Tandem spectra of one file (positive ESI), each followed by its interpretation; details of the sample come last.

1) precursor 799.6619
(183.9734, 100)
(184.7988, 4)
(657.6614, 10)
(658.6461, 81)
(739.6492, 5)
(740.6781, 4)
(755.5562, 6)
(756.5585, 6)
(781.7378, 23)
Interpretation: The ion is C46H92N2O6P+. This scan alone may not settle the call. It comes off at 59.2 min.

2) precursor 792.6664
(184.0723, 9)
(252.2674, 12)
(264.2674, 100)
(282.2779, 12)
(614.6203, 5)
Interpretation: Tentatively the lipid HexCer 42:2;O2 (C48H91NO8, [M+H-H2O]+). (p = 0.54). It comes off at 58.9 min.
Fragment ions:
- 252.2674: C17H34N+
- 264.2674: C18H34N+
- 282.2779: C18H36NO+
- 614.6203: C42H80NO+ (C6H10O6 lost)

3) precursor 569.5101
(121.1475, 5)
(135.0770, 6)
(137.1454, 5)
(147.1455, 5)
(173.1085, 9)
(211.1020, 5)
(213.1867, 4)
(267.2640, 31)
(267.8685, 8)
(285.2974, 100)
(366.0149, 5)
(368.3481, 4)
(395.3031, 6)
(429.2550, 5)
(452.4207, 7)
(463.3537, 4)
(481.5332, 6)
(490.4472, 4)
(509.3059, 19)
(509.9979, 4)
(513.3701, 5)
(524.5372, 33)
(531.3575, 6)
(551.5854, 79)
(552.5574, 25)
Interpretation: Ion formula probably C35H69O5+. Some main peaks are unassigned, so the spectrum may be mixed. It comes off at 58.5 min.

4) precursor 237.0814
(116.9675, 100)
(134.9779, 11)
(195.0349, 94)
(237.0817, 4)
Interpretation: Probably not a sample metabolite as such: calcium adduct ion, CaC8H21O3S+. (p = 0.93). It comes off at 58.9 min.

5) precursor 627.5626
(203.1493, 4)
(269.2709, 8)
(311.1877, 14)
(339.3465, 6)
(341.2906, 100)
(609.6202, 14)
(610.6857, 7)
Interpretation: Formula candidates: C37H75N2O5+ (score 0.08, explains 39%). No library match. It comes off at 58.5 min.

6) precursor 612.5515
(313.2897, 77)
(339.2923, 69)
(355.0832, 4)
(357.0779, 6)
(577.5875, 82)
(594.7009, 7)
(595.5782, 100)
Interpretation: Ion formula probably C37H74NO5+. This scan alone may not settle the call. Some main peaks are unassigned, so the spectrum may be mixed. It comes off at 58.6 min.

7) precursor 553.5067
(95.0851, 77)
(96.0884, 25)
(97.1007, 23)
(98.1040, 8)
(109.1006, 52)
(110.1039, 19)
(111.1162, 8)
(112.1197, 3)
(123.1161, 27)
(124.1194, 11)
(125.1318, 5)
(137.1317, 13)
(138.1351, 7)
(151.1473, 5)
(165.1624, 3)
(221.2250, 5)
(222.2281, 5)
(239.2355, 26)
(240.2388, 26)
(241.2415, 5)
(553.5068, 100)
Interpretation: By mass alone: 151.1473 C11H19+, 137.1317 C10H17+, 125.1318 C9H17+, 123.1161 C9H15+, 111.1162 C8H15+, 109.1006 C8H13+, 97.1007 C7H13+, 95.0851 C7H11+. No formula scored well. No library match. It comes off at 58.5 min.

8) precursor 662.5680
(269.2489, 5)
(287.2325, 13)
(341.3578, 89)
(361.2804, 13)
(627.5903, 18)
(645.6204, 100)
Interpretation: The ion is C41H76NO5+. This scan alone may not settle the call. Some main peaks are unassigned, so the spectrum may be mixed. It comes off at 59.3 min.

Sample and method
Organism: Mus musculus
Mass spectrometer: LTQ Orbitrap Velos Pro
Time: 4 days
Material: lung
Method: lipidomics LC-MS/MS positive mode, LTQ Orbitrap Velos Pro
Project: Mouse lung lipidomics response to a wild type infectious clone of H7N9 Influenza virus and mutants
